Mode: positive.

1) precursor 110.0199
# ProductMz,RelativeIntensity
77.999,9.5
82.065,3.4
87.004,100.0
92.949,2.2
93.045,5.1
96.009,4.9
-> Likely magnesium adduct ion: MgC2H4N3O+. This scan alone may not settle the call. Confidence 0.90. It comes off at 422 s.

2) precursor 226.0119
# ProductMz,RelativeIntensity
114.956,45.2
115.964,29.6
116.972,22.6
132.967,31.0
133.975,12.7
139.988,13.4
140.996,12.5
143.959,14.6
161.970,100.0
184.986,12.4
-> Likely inorganic or metal-containing ion. Confidence 0.80. It comes off at 461 s.

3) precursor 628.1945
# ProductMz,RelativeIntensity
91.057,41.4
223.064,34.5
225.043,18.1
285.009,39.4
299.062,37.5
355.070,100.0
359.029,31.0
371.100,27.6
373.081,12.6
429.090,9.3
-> Likely siloxane background ion. Confidence 0.95. It comes off at 428 s.

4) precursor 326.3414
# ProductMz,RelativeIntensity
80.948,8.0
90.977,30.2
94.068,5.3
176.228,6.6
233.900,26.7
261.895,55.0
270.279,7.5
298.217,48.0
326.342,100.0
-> The ion is C21H44NO+. This scan alone may not settle the call. It comes off at 430 s.

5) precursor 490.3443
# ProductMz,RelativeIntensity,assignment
249.067,12.5,C13H14O3P+
305.130,33.8,C17H22O3P+ loss of C12H27N
361.193,100.0,C21H30O3P+ loss of C8H19N
417.255,49.6,C25H38O3P+ loss of C4H11N
473.318,38.6,C29H46O3P+ loss of NH3
-> Best ion formula, uncertain: C29H49NO3P+. Confidence 0.78. It comes off at 439 s.
Ranked candidates for C29H45O3P [M+NH4]+: bis(2,4-ditert-butylphenyl) methyl phosphite, COP(Oc1ccc(C(C)(C)C)cc1C(C)(C)C)Oc1ccc(C(C)(C)C)cc1C(C)(C)C 0.30; CC(C)(C)c1ccc(OP(C)(=O)Oc2ccc(C(C)(C)C)cc2C(C)(C)C)c(C(C)(C)C)c1 0.11; something else 0.59

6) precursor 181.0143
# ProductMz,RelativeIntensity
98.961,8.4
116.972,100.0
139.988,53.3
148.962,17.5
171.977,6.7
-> Likely inorganic or metal-containing ion. Confidence 0.80. It comes off at 491 s.

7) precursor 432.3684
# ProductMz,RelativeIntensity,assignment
81.070,2.4,
95.086,5.3,C7H11+
107.085,7.6,C8H11+
119.086,100.0,C9H11+
135.080,29.6,C9H11O+
309.279,86.9,
415.212,2.9,
-> C24H50NO5+; most likely C24H46O5 as [M+NH4]+. No structure assigned. Likely class: Fatty Acyls. Confidence 0.90. It comes off at 409 s.
Ranked candidates for C24H46O5 [M+NH4]+: 2-[2-(2-hydroxyethoxy)ethoxy]ethyl (Z)-octadec-9-enoate, CCCCCCCCC=CCCCCCCCC(=O)OCCOCCOCCO 0.50; something else 0.50

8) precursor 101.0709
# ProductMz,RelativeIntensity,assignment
84.045,3.8,C4H6NO+ loss of NH3
84.089,2.8,
101.071,100.0,C4H9N2O+ (precursor)
-> C4H9N2O+; most likely C4H8N2O as [M+H]+. No structure assigned. Confidence 0.74. It comes off at 443 s.

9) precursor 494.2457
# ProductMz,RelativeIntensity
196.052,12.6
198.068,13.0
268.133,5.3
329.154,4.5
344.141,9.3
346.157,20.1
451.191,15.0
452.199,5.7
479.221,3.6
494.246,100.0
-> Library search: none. Ranked ion formulas (unconfirmed): C29H37NO4P+ 0.19. Precursor loses C3H6 to 452.199. It comes off at 411 s.

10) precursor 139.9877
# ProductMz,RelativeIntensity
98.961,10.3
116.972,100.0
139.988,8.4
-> Likely inorganic or metal-containing ion. Confidence 0.80. It comes off at 483 s.

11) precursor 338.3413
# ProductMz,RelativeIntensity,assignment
81.070,35.8,C6H9+
83.086,51.7,C6H11+
95.085,42.7,C7H11+
97.101,63.8,C7H13+
109.101,28.7,C8H13+
111.117,28.3,C8H15+
135.117,34.2,C10H15+
303.303,37.5,C22H39+ loss of H2O + NH3
321.315,51.1,C22H41O+ loss of NH3
338.342,100.0,C22H44NO+ (precursor)
-> C22H44NO+; most likely C22H43NO as [M+H]+. No structure assigned. Confidence 0.98. It comes off at 439 s.

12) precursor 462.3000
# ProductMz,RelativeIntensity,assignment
105.070,2.6,
119.086,6.3,C9H11+
135.080,10.1,C9H11O+
149.096,14.5,C10H13O+
163.099,2.7,
164.107,9.7,C10H14NO+
309.279,2.7,
312.196,100.0,C20H26NO2+ loss of C10H14O
314.185,2.9,
421.257,2.5,
-> Best ion formula, uncertain: C30H40NO3+. Confidence 0.51. It comes off at 408 s.

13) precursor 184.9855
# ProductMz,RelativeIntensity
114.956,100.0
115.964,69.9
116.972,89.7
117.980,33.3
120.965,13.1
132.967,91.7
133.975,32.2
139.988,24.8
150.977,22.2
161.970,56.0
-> Likely inorganic or metal-containing ion. Confidence 0.80. It comes off at 501 s.

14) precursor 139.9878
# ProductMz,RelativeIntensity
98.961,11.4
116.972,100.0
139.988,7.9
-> Likely inorganic or metal-containing ion. Confidence 0.80. It comes off at 536 s.

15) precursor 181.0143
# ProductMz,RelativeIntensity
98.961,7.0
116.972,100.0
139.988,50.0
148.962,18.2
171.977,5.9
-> Likely inorganic or metal-containing ion. Confidence 0.80. It comes off at 524 s.

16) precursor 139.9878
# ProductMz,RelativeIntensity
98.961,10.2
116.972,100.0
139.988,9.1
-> Likely inorganic or metal-containing ion. Confidence 0.80. It comes off at 499 s.

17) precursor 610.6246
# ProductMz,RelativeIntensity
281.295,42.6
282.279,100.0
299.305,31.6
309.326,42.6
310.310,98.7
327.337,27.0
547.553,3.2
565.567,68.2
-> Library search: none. Ranked ion formulas (unconfirmed): C38H80N3O2+ 0.78. If right, neutral C38H79N3O2, [M+H]+. If C38H80N3O2+: fragments: 565.567 C36H73N2O2+, 327.337 C20H43N2O+, 310.310 C20H40NO+, 309.326 C20H41N2+, 299.305 C18H39N2O+, 282.279 C18H36NO+, 281.295 C18H37N2+. Precursor loses C2H7N to 565.567. It comes off at 479 s.

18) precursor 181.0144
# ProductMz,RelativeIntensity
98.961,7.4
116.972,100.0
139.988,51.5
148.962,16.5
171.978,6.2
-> Likely inorganic or metal-containing ion. Confidence 0.80. It comes off at 470 s.

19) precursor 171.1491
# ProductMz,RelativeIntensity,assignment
83.086,8.7,C6H11+ loss of C3H8N2O
89.071,63.9,C3H9N2O+ loss of C6H10
90.948,2.1,
99.948,1.5,
100.112,8.1,C6H14N+ loss of C3H5NO
106.943,1.4,
129.958,4.3,
147.945,1.9,
147.969,12.5,
171.149,100.0,C9H19N2O+ (precursor)
-> C9H19N2O+; most likely C9H18N2O as [M+H]+. No structure assigned. This scan alone may not settle the call. Confidence 0.89. It comes off at 447 s.

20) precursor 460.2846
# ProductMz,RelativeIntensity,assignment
119.085,6.4,C9H11+
294.185,5.6,C20H24NO+ loss of C10H14O2
295.193,9.0,C20H25NO+•
312.195,23.6,C20H26NO2+ loss of C10H12O
416.222,8.0,C27H30NO3+ loss of C3H8
417.230,13.2,C27H31NO3+•
418.238,3.8,C27H32NO3+ loss of C3H6
444.254,4.1,C29H34NO3+ loss of CH4
445.261,9.2,C29H35NO3+•
460.285,100.0,C30H38NO3+ (precursor)
-> Best ion formula, uncertain: C30H38NO3+. This scan alone may not settle the call. Confidence 0.70. It comes off at 415 s.

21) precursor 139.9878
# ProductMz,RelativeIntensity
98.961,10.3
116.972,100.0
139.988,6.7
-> Likely inorganic or metal-containing ion. Confidence 0.80. It comes off at 515 s.

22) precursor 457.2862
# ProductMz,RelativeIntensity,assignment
289.098,17.4,C16H18O3P+ loss of C12H24
345.161,39.2,C20H26O3P+ loss of C8H16
401.224,100.0,C24H34O3P+ loss of C4H8
457.287,11.3,C28H42O3P+ (precursor)
-> C28H42O3P+; most likely C28H41O3P as [M+H]+. No structure assigned. Confidence 0.71. It comes off at 418 s.
Ranked candidates for C28H41O3P [M+H]+: CC(C)(C)c1cc(C(C)(C)C)c2op(O)oc3c(C(C)(C)C)cc(C(C)(C)C)cc3c2c1 0.27; something else 0.73

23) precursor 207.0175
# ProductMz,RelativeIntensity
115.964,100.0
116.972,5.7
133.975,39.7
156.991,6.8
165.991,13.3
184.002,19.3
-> Likely inorganic or metal-containing ion. This scan alone may not settle the call. Confidence 0.78. It comes off at 466 s.

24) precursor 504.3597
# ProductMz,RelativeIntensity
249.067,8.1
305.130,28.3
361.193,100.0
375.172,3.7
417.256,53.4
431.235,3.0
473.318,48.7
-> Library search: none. Ranked ion formulas (unconfirmed): C30H51NO3P+ 0.15. Precursor loses CH5N to 473.318. It comes off at 439 s.

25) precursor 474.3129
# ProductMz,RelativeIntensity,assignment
289.099,9.0,C16H18O3P+ loss of C12H27N
309.280,3.1,
345.161,28.4,C20H26O3P+ loss of C8H19N
401.224,100.0,C24H34O3P+ loss of C4H11N
413.198,3.7,
457.286,42.4,C28H42O3P+ loss of NH3
-> Best ion formula, uncertain: C28H45NO3P+. This scan alone may not settle the call. Confidence 0.62. It comes off at 419 s.

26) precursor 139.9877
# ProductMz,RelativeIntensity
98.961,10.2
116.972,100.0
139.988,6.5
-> Likely inorganic or metal-containing ion. Confidence 0.80. It comes off at 489 s.

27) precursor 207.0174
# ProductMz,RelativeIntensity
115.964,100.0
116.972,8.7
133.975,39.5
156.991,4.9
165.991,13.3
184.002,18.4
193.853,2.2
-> Likely inorganic or metal-containing ion. This scan alone may not settle the call. Confidence 0.78. It comes off at 534 s.

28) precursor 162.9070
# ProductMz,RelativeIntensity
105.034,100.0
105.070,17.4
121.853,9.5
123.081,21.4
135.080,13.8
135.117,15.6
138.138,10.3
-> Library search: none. No confident formula. It comes off at 410 s.

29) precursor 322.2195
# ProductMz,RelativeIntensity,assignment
80.948,3.8,
82.945,3.4,
94.949,3.2,
100.076,22.4,C5H10NO+
116.053,39.8,C5H10NS+
156.138,78.4,C9H18NO+ loss of C10H14S
165.073,5.5,C10H13S+ loss of C9H19NO
172.116,38.9,C9H18NS+ loss of C10H14O
280.172,54.2,C16H26NOS+ loss of C3H6
322.219,100.0,C19H32NOS+ (precursor)
-> Best ion formula, uncertain: C19H32NOS+. Confidence 0.84. It comes off at 404 s.

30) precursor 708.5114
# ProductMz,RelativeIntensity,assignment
327.077,10.7,C19H16ClO3+
383.141,32.9,
439.143,2.2,
439.203,51.9,C27H32ClO3+
495.266,100.0,C31H40ClO3+
551.329,64.5,C35H48ClO3+ loss of C10H23N
607.392,83.6,C39H56ClO3+ loss of C6H15N
663.454,63.5,C43H64ClO3+ loss of C2H7N
-> Best ion formula, uncertain: C45H71ClNO3+. This scan alone may not settle the call. Confidence 0.65. It comes off at 517 s.

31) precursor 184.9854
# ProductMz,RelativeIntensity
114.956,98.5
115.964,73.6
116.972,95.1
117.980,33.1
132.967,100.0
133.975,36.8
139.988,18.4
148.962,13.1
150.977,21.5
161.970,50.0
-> Likely inorganic or metal-containing ion. Confidence 0.80. It comes off at 425 s.

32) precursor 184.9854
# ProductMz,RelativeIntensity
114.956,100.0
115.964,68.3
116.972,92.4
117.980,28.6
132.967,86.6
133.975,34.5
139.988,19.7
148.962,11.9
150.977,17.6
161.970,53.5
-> Likely inorganic or metal-containing ion. Confidence 0.80. It comes off at 475 s.

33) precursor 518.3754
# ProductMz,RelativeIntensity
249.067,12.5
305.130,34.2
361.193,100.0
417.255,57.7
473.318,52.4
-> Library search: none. Ranked ion formulas (unconfirmed): C31H53NO3P+ 0.20. Precursor loses C2H7N to 473.318. It comes off at 439 s.

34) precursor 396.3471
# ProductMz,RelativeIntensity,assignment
86.097,100.0,C5H12N+
132.102,95.3,C6H14NO2+
139.031,34.2,
141.028,36.3,
143.026,8.8,
145.023,9.0,
269.031,5.2,
284.177,7.6,
340.240,17.6,
396.348,4.8,C24H46NO3+ (precursor)
-> Probably FA 18:1 amide of leucine, C24H45NO3, as [M+H]+. Confidence 0.77. It comes off at 403 s.

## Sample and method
Species: Homo sapiens
Mass spectrometer: Q Exactive
Sample metadata: extract: methanol-water (1:1); clinical group: no disease reported; material: tooth powder; method: C18 reverse phase, ESI positive, Q Exactive
Dataset: phase2 1000 teeth
Repository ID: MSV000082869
